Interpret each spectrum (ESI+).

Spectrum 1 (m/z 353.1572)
97.0648 | 146 <C6H9O+>,
99.0442 | 95 <C5H7O2+>,
101.0597 | 104 <C5H9O2+>,
113.0598 | 109 <C6H9O2+>,
123.0807 | 85 <C8H11O+>,
209.0787 | 427 <C9H14NaO4+>,
223.0944 | 127 <C10H16NaO4+>,
265.1412 | 606 <C13H22NaO4+ (C3H4O3 lost)>,
266.1446 | 123,
353.1573 | 1000 <precursor>
Annotation?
Best ion formula, uncertain: C16H26NaO7+. RT = 2.6 min

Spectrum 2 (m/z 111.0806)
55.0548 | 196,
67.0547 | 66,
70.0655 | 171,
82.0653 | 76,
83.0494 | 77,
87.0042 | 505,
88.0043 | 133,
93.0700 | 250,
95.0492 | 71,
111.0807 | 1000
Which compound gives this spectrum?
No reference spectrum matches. No formula scored well. Losses from the precursor: H2O to 93.0700, C2H4 to 83.0494. Low-mass fragments fit 93.0700 C7H9+, 83.0494 C5H7O+, 82.0653 C5H8N+, 70.0655 C4H8N+, 67.0547 C5H7+, 55.0548 C4H7+. Possible markers: 70.0655 (proline immonium). RT = 2.5 min

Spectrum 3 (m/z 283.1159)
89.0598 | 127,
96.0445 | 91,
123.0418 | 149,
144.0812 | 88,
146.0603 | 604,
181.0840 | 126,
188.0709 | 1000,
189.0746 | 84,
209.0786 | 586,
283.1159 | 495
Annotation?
Likely formula C12H20O6 ([M+Na]+, ion C12H20NaO6+). Some main peaks are unassigned, so the spectrum may be mixed. RT = 2.3 min

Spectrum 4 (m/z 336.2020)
95.0857 | 293 <C7H11+>,
97.0649 | 1000 <C6H9O+>,
99.0442 | 455 <C5H7O2+>,
101.0599 | 681 <C5H9O2+>,
109.0650 | 247 <C7H9O+>,
115.0756 | 608 <C6H11O2+>,
123.0807 | 771 <C8H11O+>,
125.0601 | 219 <C7H9O2+>,
137.0965 | 167 <C9H13O+>,
169.0862 | 210 <C9H13O3+>
Annotation?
Likely formula C15H26O7 ([M+NH4]+, ion C15H30NO7+). RT = 2.7 min

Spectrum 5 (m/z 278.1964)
69.0702 | 122 <C5H9+>,
95.0856 | 135 <C7H11+>,
97.0649 | 1000 <C6H9O+>,
101.0598 | 147 <C5H9O2+>,
115.0756 | 772 <C6H11O2+>,
120.0811 | 470,
123.0807 | 152 <C8H11O+>,
125.0600 | 343 <C7H9O2+>,
137.0966 | 101 <C9H13O+>,
155.1066 | 91
Best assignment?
Best ion formula, uncertain: C13H28NO5+. RT = 2.4 min

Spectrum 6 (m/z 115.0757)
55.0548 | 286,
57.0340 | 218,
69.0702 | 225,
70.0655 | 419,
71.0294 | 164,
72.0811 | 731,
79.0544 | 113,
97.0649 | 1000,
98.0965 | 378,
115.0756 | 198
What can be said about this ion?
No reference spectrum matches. No formula scored well. Losses from the precursor: H2O to 97.0649, 2 H2O to 79.0544, CH2O2 to 69.0702, C2H4O2 to 55.0548. Low-mass fragments fit 70.0655 C4H8N+, 69.0702 C5H9+, 57.0340 C3H5O+, 55.0548 C4H7+. Possible markers: 70.0655 (proline immonium). RT = 2.5 min

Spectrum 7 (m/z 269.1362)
84.0810 | 32,
123.0419 | 719 <C5H8NaO2+>,
123.0806 | 46 <C8H11O+>,
181.0838 | 1000 <C8H14NaO3+ (C4H8O2 lost)>,
182.0872 | 81,
269.1361 | 334 <precursor>
Best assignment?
Best ion formula, uncertain: C12H22NaO5+. RT = 2.3 min

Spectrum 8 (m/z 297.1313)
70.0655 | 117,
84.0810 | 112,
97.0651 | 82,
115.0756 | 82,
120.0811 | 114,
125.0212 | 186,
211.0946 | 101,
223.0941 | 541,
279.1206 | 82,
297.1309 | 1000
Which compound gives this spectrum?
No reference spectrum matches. No formula scored well. Losses from the precursor: H2O to 279.1206. Low-mass fragments fit 120.0811 C8H10N+, 115.0756 C6H11O2+, 97.0651 C6H9O+, 84.0810 C5H10N+, 70.0655 C4H8N+. Possible markers: 120.0811 (phenylalanine immonium), 84.0810 (lysine or pipecolate immonium), 70.0655 (proline immonium). RT = 2.3 min

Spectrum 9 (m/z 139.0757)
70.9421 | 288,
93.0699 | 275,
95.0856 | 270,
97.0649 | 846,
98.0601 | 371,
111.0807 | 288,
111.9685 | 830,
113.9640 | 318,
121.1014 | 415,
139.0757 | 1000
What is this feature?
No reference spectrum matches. No formula scored well. Losses from the precursor: CO to 111.0807, C2H2O to 97.0649, CO2 to 95.0856, CH2O2 to 93.0699. Low-mass fragments fit 111.0807 C7H11O+, 95.0856 C7H11+, 93.0699 C7H9+. RT = 2.4 min

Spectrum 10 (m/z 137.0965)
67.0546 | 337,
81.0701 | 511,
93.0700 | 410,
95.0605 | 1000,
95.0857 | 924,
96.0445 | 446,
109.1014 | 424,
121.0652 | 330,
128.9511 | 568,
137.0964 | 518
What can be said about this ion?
Composition C9H13O+; not identified further. RT = 2.4 min

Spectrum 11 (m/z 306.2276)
70.0654 | 230,
97.0649 | 601 <C6H9O+>,
101.0598 | 280 <C5H9O2+>,
109.0649 | 320 <C7H9O+>,
115.0756 | 551 <C6H11O2+>,
123.0806 | 274 <C8H11O+>,
127.0756 | 167 <C7H11O2+>,
169.0861 | 1000,
183.1022 | 150,
187.0971 | 190
What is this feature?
Best ion formula, uncertain: C15H32NO5+. This ion alone may not settle the call. RT = 2.6 min

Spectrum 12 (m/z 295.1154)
91.8893 | 19,
97.0648 | 53 <C6H9O+>,
99.0442 | 27 <C5H7O2+>,
101.0598 | 48 <C5H9O2+>,
121.1013 | 29 <C9H13+>,
123.0806 | 42 <C8H11O+>,
181.0497 | 45 <C9H9O4+>,
207.0996 | 154 <C10H16NaO3+ (C3H4O3 lost)>,
249.1096 | 18 <C12H18NaO4+ (CH2O2 lost)>,
295.1154 | 1000 <precursor>
What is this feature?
Best ion formula, uncertain: C13H20NaO6+. RT = 2.6 min

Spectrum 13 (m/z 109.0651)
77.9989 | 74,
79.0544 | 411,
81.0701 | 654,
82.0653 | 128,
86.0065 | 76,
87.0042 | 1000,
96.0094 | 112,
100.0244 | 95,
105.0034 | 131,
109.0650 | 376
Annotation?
Composition C7H9O+; not identified further. A better scan would help confirm this. RT = 2.3 min

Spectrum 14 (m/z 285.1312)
111.0443 | 479 <C6H7O2+>,
123.0419 | 1000 <C5H8NaO2+>,
123.0807 | 437 <C8H11O+>,
137.0578 | 271 <C6H10NaO2+>,
163.1120 | 293 <C11H15O+>,
167.1069 | 465 <C10H15O2+>,
197.0790 | 851 <C8H14NaO4+ (C4H8O2 lost)>,
211.0949 | 279 <C9H16NaO4+ (C3H6O2 lost)>,
251.1281 | 304,
285.1311 | 754 <precursor>
Identity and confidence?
Best ion formula, uncertain: C12H22NaO6+. RT = 2.7 min

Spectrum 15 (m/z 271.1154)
95.0492 | 261 <C6H7O+>,
97.0649 | 312 <C6H9O+>,
101.0598 | 314 <C5H9O2+>,
113.0597 | 297 <C6H9O2+>,
123.0805 | 365 <C8H11O+>,
165.0884 | 1000 <C8H14NaO2+>,
197.0789 | 393 <C8H14NaO4+ (C3H6O2 lost)>,
237.1127 | 320,
255.1228 | 390,
271.1156 | 728 <precursor>
Annotation?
Likely formula C11H20O6 ([M+Na]+, ion C11H20NaO6+). A better scan would help confirm this. RT = 2.7 min

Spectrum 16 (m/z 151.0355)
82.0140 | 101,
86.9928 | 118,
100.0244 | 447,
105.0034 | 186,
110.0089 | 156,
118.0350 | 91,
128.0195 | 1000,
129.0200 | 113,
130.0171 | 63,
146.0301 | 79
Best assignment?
Reads as magnesium adduct ion (MgC5H7N2O2+). RT = 2.6 min

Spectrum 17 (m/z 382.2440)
55.0547 | 121 <C4H7+>,
73.0652 | 118 <C4H9O+>,
85.0286 | 182 <C4H5O2+>,
97.0649 | 1000 <C6H9O+>,
99.0441 | 180 <C5H7O2+>,
101.0598 | 229 <C5H9O2+>,
115.0757 | 302 <C6H11O2+>,
123.0807 | 408 <C8H11O+>,
125.0600 | 255 <C7H9O2+>,
165.0912 | 128 <C10H13O2+>
Annotation?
Likely formula C17H32O8 ([M+NH4]+, ion C17H36NO8+). RT = 2.6 min

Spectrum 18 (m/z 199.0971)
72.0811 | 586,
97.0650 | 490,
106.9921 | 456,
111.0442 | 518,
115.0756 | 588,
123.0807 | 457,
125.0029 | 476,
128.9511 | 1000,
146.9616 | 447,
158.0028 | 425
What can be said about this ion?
Composition C10H15O4+; not identified further. A better scan would help confirm this. Some main peaks are unassigned, so the spectrum may be mixed. RT = 2.3 min

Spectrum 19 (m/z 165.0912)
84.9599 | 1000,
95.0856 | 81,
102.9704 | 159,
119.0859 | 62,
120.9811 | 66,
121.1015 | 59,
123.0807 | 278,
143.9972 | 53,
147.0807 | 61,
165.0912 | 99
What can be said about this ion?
Composition C10H13O2+; not identified further. Some main peaks are unassigned, so the spectrum may be mixed. RT = 2.5 min

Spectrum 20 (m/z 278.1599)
69.0702 | 115 <C5H9+>,
86.0966 | 104,
97.0649 | 1000 <C6H9O+>,
101.0598 | 133 <C5H9O2+>,
115.0756 | 935 <C6H11O2+>,
120.0810 | 148,
123.0807 | 115 <C8H11O+>,
125.0600 | 378 <C7H9O2+>,
143.0706 | 123 <C7H11O3+>,
215.1280 | 69 <C11H19O4+ (CH5NO2 lost)>
Which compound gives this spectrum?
Likely formula C12H20O6 ([M+NH4]+, ion C12H24NO6+). A better scan would help confirm this. RT = 2.6 min

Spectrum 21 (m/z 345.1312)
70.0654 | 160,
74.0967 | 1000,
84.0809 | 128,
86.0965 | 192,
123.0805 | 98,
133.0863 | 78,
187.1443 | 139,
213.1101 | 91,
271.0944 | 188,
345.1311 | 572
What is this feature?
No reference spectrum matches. No formula scored well. Low-mass fragments fit 133.0863 C6H13O3+, 86.0965 C5H12N+, 84.0809 C5H10N+, 74.0967 C4H12N+, 70.0654 C4H8N+. Possible markers: 86.0965 (leucine or isoleucine immonium), 70.0654 (proline immonium). RT = 2.4 min

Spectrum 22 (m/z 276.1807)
97.0649 | 970 <C6H9O+>,
101.0598 | 337 <C5H9O2+>,
111.0807 | 315 <C7H11O+>,
115.0756 | 1000 <C6H11O2+>,
123.0807 | 885 <C8H11O+>,
125.0600 | 269 <C7H9O2+>,
139.0757 | 848 <C8H11O2+>,
155.1069 | 925 <C9H15O2+>,
201.0764 | 296,
241.1072 | 492
Best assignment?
Likely formula C13H22O5 ([M+NH4]+, ion C13H26NO5+). RT = 2.4 min

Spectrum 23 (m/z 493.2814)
84.0810 | 293 <C5H10N+>,
98.0966 | 503 <C6H12N+>,
100.0758 | 244 <C5H10NO+>,
119.0495 | 269 <C8H7O+>,
120.0811 | 201 <C8H10N+>,
155.1181 | 864 <C8H15N2O+>,
229.2024 | 297 <C11H25N4O+>,
251.0707 | 434 <C16H11O3+>,
265.0860 | 1000 <C17H13O3+>,
493.2805 | 748 <precursor>
What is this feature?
Tentatively O=C1C2c3cc(ccc3OC2c2ccc(O)cc2)C2CC(O)=NCCCN1CCCCNCCCN2 or a related isomer (C28H36N4O4, [M+H]+). Likely class: 2-arylbenzofuran flavonoids. RT = 2.5 min.
Possible structures for C28H36N4O4 [M+H]+ (probability): O=C1C2c3cc(ccc3OC2c2ccc(O)cc2)C2CC(O)=NCCCN1CCCCNCCCN2: 0.37; O=C1CC2NCCCCNCCCN(CCCN1)C(=O)C1c3cc2ccc3OC1c1ccc(O)cc1: 0.08; O=C1CC2NCCCNCCCCN(CCCN1)C(=O)C=Cc1ccc(O)c(c1)Oc1ccc2cc1: 0.08; O=C1CC2NCCCNCCCCN(CCCN1)C(=O)C1c3c(cccc32)OC1c1ccc(O)cc1: 0.06; none of these: 0.41

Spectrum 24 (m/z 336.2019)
81.0701 | 166 <C6H9+>,
83.0493 | 140 <C5H7O+>,
97.0649 | 446 <C6H9O+>,
101.0598 | 1000 <C5H9O2+>,
109.0650 | 685 <C7H9O+>,
111.0443 | 276 <C6H7O2+>,
115.0756 | 555 <C6H11O2+>,
123.0807 | 616 <C8H11O+>,
125.0600 | 562 <C7H9O2+>,
169.0861 | 498 <C9H13O3+>
Annotation?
Likely formula C15H26O7 ([M+NH4]+, ion C15H30NO7+). RT = 2.4 min

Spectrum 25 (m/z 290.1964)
97.0649 | 282 <C6H9O+>,
101.0599 | 391 <C5H9O2+>,
109.0650 | 278 <C7H9O+>,
121.1014 | 154 <C9H13+>,
123.0807 | 224 <C8H11O+>,
127.0757 | 371 <C7H11O2+>,
139.1122 | 150 <C9H15O+>,
167.1069 | 214,
169.0861 | 1000,
227.1279 | 209 <C12H19O4+ (C2H9NO lost)>
Best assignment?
Best ion formula, uncertain: C14H28NO5+. RT = 2.3 min

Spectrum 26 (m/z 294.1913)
57.0340 | 105 <C3H5O+>,
59.0496 | 296 <C3H7O+>,
73.0651 | 358 <C4H9O+>,
97.0650 | 146 <C6H9O+>,
99.0442 | 176 <C5H7O2+>,
101.0598 | 783 <C5H9O2+>,
121.1014 | 393 <C9H13+>,
123.0807 | 1000 <C8H11O+>,
131.0706 | 110 <C6H11O3+>,
294.1918 | 103 <precursor>
Annotation?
Likely formula C13H24O6 ([M+NH4]+, ion C13H28NO6+). RT = 2.7 min

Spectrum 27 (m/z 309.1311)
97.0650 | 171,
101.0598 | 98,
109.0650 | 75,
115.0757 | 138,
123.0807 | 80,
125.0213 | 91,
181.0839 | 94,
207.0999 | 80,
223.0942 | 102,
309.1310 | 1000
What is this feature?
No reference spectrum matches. No formula scored well. Low-mass fragments fit 123.0807 C8H11O+, 115.0757 C6H11O2+, 109.0650 C7H9O+, 97.0650 C6H9O+. RT = 2.4 min

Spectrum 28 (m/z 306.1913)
97.0649 | 864 <C6H9O+>,
101.0598 | 316 <C5H9O2+>,
109.0650 | 351 <C7H9O+>,
115.0756 | 570 <C6H11O2+>,
123.0807 | 399 <C8H11O+>,
165.0910 | 199 <C10H13O2+>,
169.0861 | 1000,
183.1020 | 205,
187.0969 | 250 <C9H15O4+>,
306.1913 | 336 <precursor>
Which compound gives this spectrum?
Best ion formula, uncertain: C14H28NO6+. This ion alone may not settle the call. RT = 2.6 min

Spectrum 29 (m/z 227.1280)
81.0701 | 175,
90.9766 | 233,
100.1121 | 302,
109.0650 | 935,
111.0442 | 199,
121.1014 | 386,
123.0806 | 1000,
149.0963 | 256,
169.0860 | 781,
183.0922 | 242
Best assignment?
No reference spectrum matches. No formula scored well. Losses from the precursor: C6H10O4 to 81.0701. Low-mass fragments fit 123.0806 C8H11O+, 121.1014 C9H13+, 111.0442 C6H7O2+, 109.0650 C7H9O+, 81.0701 C6H9+. RT = 2.3 min

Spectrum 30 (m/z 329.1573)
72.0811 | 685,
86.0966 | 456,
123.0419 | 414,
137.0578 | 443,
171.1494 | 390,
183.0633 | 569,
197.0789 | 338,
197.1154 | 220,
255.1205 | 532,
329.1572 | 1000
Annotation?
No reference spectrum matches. No formula scored well. Losses from the precursor: C5H8O4 to 197.1154. Low-mass fragments fit 86.0966 C5H12N+, 72.0811 C4H10N+. Possible markers: 86.0966 (leucine or isoleucine immonium). RT = 2.4 min

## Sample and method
Organism: Mus musculus
MS platform: Q Exactive
Preparation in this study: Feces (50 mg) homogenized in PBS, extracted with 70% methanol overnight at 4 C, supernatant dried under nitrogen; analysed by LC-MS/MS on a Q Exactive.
Treatment: mono-colonized with Enterococcus faecalis
Material: feces
Project: Mono-Colonized GF Reporter Mice
